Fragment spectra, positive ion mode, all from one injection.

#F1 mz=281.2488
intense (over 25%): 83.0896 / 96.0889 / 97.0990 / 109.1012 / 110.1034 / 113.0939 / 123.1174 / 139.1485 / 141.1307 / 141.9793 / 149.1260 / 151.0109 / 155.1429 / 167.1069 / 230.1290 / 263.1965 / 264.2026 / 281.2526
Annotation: Tentative composition C18H33O2+. Much of the strong signal is not assigned to this ion. Elutes at 5.6 min.

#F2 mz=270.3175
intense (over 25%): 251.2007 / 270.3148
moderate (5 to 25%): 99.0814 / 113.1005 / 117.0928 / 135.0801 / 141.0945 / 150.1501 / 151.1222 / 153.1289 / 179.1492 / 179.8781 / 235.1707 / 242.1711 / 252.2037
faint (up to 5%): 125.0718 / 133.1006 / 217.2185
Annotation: Tentative composition C18H40N+. Elutes at 5.7 min.

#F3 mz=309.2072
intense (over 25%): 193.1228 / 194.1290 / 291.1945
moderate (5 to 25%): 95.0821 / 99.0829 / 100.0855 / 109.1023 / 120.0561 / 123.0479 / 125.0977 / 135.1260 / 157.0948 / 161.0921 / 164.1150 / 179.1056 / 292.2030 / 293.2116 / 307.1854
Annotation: Tentative composition C18H29O4+. A better scan would help confirm this. Elutes at 5.8 min.

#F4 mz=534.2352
intense (over 25%): 149.0615 [C9H9O2+] / 193.0861 [C11H13O3+] / 307.1153
moderate (5 to 25%): 105.0327 [C7H5O+] / 113.0614 [C6H9O2+] / 150.0624 / 194.0951 / 217.1434 [C11H21O4+] / 227.1325 / 229.1469 [C12H21O4+] / 245.1394 [C12H21O5+] / 261.1113 / 308.1181 / 337.0995 / 351.1490 [C18H23O7+] / 518.2159 / 531.4181 / 534.2357 [C27H36NO10+ precursor]
Annotation: Likely formula C27H32O10 ([M+NH4]+, ion C27H36NO10+). A better scan would help confirm this. (p = 0.90). Elutes at 5.8 min.
Possible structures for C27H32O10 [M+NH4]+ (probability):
- O=C(CCCC(=O)OCCOCCOC(=O)c1ccccc1)OCCOCCOC(=O)c1ccccc1 (in silico) 0.18
- something else 0.82

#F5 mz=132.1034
intense (over 25%): 84.0055 / 86.0979 [C5H12N+] / 132.1038 [C6H14NO2+ precursor]
Annotation: Likely formula C6H13NO2 ([M+H]+, ion C6H14NO2+). Likely class: Carboxylic acids and derivatives. A better scan would help confirm this. (p = 0.92). Elutes at 5.9 min.
Possible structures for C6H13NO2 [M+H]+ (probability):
- Leucine, CC(C)CC(N)C(=O)O 0.21
- Isoleucine, CCC(C)C(N)C(=O)O 0.04
- something else 0.75

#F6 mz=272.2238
intense (over 25%): 90.0563 [C3H8NO2+] / 270.3182 / 272.2241 [C15H30NO3+ precursor]
moderate (5 to 25%): 83.0869 [C6H11+] / 89.1134 / 91.0588 / 95.0866 [C7H11+] / 96.0902 / 97.1023 [C7H13+] / 99.0778 / 109.1009 [C8H13+] / 121.1009 [C9H13+] / 123.1172 [C9H15+] / 165.1315 / 225.2203 / 235.2059 / 253.2183 / 254.2131 [C15H28NO2+]
Annotation: Likely formula C15H29NO3 ([M+H]+, ion C15H30NO3+). Likely class: Carboxylic acids and derivatives. (p = 0.79). Elutes at 5.9 min.

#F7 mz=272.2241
intense (over 25%): 90.0554 [C3H8NO2+] / 272.2235 [C15H30NO3+ precursor]
moderate (5 to 25%): 78.1125 / 81.0761 / 90.0825 / 91.0579 / 95.0860 [C7H11+] / 99.0789 / 113.0947 / 123.1199 / 139.1207 / 139.1605 / 155.1438 [C10H19O+] / 225.2181 / 226.2134 / 235.2062 / 253.2157 / 270.3163
Annotation: Likely formula C15H29NO3 ([M+H]+, ion C15H30NO3+). Likely class: Carboxylic acids and derivatives. (p = 0.71). Elutes at 5.9 min.
Possible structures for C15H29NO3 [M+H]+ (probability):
- 2-(dodecanoylamino)propanoic acid, CCCCCCCCCCCC(=O)NC(C)C(=O)O 0.31
- N-Dodecanoyl-N-methylglycine, CCCCCCCCCCCC(=O)N(C)CC(=O)O 0.04
- something else 0.65

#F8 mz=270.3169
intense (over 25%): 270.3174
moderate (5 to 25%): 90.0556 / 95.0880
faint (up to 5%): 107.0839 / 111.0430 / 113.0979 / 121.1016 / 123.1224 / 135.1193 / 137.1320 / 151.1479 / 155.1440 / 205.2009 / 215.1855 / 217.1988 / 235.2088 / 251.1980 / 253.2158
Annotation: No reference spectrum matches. No confident formula. Elutes at 6.0 min.

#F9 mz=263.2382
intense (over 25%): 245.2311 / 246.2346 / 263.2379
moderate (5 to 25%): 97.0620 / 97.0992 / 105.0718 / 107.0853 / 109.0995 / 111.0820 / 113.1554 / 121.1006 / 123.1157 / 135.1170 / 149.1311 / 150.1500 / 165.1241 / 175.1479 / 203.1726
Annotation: Composition C18H31O+; not identified further. Elutes at 6.2 min.

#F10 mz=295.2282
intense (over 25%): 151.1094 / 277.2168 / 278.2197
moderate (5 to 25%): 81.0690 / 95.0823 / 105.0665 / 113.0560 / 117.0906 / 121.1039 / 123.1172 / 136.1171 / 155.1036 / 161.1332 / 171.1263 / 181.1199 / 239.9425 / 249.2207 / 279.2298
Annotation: Composition C18H31O3+; not identified further. Elutes at 6.2 min.

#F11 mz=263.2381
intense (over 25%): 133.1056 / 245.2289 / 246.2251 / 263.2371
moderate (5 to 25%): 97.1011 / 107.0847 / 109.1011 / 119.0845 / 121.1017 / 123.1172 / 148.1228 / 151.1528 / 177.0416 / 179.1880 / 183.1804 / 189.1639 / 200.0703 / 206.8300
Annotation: Composition C18H31O+; not identified further. Elutes at 6.2 min.

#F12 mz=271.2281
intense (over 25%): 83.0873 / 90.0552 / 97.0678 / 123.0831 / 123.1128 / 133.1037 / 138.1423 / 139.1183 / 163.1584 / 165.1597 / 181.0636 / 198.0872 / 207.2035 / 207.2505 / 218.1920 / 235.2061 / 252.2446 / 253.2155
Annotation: Tentative composition C16H31O3+. Much of the strong signal is not assigned to this ion. Elutes at 6.2 min.

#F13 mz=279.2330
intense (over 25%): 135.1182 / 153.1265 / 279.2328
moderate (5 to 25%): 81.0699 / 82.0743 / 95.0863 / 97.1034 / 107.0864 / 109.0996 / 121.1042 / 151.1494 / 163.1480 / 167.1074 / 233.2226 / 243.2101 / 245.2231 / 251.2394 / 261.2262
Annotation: Composition C18H31O2+; not identified further. Elutes at 6.4 min.

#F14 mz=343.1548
intense (over 25%): 105.0342 [C7H5O+] / 163.0769 [C10H11O2+]
moderate (5 to 25%): 106.0340 / 164.0803 / 322.2290 / 341.2690
faint (up to 5%): 89.9034 / 106.0510 / 109.1090 / 111.0777 / 117.0558 [C5H9O3+] / 135.0776 / 158.1612 / 199.0425 / 258.1766 / 285.2451 / 322.7158 / 341.2198
Annotation: Tentatively Di(propylene glycol) dibenzoate, CC(COCC(C)OC(=O)c1ccccc1)OC(=O)c1ccccc1 (C20H22O5, [M+H]+). A better scan would help confirm this. (p = 0.50). Elutes at 6.5 min.
Possible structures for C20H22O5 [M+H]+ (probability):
- Di(propylene glycol) dibenzoate, CC(COCC(C)OC(=O)c1ccccc1)OC(=O)c1ccccc1 0.50
- 2-(2-benzoyloxypropoxy)propyl benzoate, CC(COC(=O)c1ccccc1)OCC(C)OC(=O)c1ccccc1 0.06
- 3-(3-benzoyloxypropoxy)propyl benzoate, O=C(OCCCOCCCOC(=O)c1ccccc1)c1ccccc1 0.05
- something else 0.39

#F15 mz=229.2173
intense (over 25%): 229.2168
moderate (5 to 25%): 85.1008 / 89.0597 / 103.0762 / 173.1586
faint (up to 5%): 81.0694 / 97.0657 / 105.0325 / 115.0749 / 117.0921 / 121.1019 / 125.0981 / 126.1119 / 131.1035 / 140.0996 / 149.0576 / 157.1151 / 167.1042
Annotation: Composition C14H29O2+; not identified further. Elutes at 7.0 min.

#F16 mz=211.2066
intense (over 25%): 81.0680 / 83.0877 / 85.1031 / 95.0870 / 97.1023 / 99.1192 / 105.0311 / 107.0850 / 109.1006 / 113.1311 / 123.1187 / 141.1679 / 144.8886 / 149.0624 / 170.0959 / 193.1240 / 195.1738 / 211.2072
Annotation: Composition C14H27O+; not identified further. A better scan would help confirm this. Elutes at 7.0 min.

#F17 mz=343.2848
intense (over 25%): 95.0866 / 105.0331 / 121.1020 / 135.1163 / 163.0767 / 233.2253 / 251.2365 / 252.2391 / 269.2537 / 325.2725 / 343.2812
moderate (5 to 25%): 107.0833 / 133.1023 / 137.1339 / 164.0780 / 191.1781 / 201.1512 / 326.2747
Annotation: Likely formula C20H38O4 ([M+H]+, ion C20H39O4+). Elutes at 7.1 min.

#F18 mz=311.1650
intense (over 25%): 135.0448 [C8H7O2+] / 161.0963 [C11H13O+] / 311.1638 [C20H23O3+ precursor]
moderate (5 to 25%): 90.0554 / 111.0837 / 162.1026 / 177.0558 [C10H9O3+] / 203.1057 / 255.0988
faint (up to 5%): 155.0981 / 161.1398 / 167.1452 / 199.2187 / 237.0946 [C16H13O2+] / 254.2109 / 272.2190 / 294.2862 / 301.1843
Annotation: Tentatively Avobenzone, COc1ccc(C(=O)CC(=O)c2ccc(C(C)(C)C)cc2)cc1 (C20H22O3, [M+H]+). Likely class: Linear 1,3-diarylpropanoids. (p = 0.56). Elutes at 7.2 min.
Possible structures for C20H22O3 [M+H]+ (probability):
- Avobenzone, COc1ccc(C(=O)CC(=O)c2ccc(C(C)(C)C)cc2)cc1 0.56
- something else 0.44

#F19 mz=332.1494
intense (over 25%): 149.0607 [C9H9O2+]
moderate (5 to 25%): 82.8867 / 105.0356 [C7H5O+] / 107.0870 [C8H11+] / 150.0635 / 151.0632 / 151.0976 [C6H15O4+] / 211.2673 / 239.2344 / 277.1837 / 313.2741 / 314.2738 / 315.1246 [C18H19O5+]
faint (up to 5%): 85.1021 [C6H13+] / 113.1338 [C8H17+] / 122.0946 / 148.9098 / 288.6861
Annotation: Tentative composition C18H22NO5+. A better scan would help confirm this. (p = 0.85). Elutes at 7.2 min.

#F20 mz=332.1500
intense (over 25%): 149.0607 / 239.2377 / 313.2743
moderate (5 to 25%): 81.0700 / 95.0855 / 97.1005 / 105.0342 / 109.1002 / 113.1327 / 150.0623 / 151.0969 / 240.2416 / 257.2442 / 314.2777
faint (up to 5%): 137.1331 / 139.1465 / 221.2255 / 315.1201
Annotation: Tentatively Diethylene glycol dibenzoate, O=C(OCCOCCOC(=O)c1ccccc1)c1ccccc1 (C18H18O5, [M+NH4]+). Much of the strong signal is not assigned to this ion. Elutes at 7.2 min.

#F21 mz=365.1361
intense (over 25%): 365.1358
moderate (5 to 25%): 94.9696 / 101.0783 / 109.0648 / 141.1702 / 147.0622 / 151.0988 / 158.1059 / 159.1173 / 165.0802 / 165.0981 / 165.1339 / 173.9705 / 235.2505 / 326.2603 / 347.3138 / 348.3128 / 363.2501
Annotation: Tentative composition C20H22NaO5+. This ion alone may not settle the call. Elutes at 7.3 min.

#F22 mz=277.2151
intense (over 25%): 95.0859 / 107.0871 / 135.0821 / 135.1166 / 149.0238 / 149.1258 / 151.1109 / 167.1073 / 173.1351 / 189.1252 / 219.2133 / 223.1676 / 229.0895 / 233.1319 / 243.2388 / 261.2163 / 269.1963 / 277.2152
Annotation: Composition C16H30NaO2+; not identified further. This ion alone may not settle the call. Much of the strong signal is not assigned to this ion. Elutes at 7.3 min.

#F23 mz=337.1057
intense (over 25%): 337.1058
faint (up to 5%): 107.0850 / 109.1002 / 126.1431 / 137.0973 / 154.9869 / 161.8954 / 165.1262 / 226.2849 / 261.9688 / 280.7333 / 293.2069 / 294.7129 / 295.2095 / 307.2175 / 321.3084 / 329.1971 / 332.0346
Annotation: Tentative composition C18H18NaO5+. This ion alone may not settle the call. Elutes at 7.3 min.

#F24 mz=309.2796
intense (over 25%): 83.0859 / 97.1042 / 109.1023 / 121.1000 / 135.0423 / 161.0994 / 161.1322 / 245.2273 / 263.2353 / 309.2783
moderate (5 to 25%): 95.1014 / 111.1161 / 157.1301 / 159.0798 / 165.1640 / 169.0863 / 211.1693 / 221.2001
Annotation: Tentative composition C20H37O2+. Much of the strong signal is not assigned to this ion. Elutes at 7.3 min.

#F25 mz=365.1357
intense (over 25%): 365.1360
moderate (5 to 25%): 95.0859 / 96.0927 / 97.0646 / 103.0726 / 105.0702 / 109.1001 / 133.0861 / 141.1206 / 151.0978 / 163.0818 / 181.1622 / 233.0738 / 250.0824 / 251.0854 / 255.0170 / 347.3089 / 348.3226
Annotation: Tentative composition C20H22NaO5+. This ion alone may not settle the call. Elutes at 7.4 min.

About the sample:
Sample origin: Homo sapiens
Acquired on: maXis
Study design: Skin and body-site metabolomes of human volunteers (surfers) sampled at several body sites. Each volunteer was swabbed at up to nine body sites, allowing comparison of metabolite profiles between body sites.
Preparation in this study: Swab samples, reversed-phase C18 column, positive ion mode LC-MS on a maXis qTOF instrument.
This injection: method: C18 column, positive mode, maXis; material: swab, ear
Dataset: Surferbiome Morocco
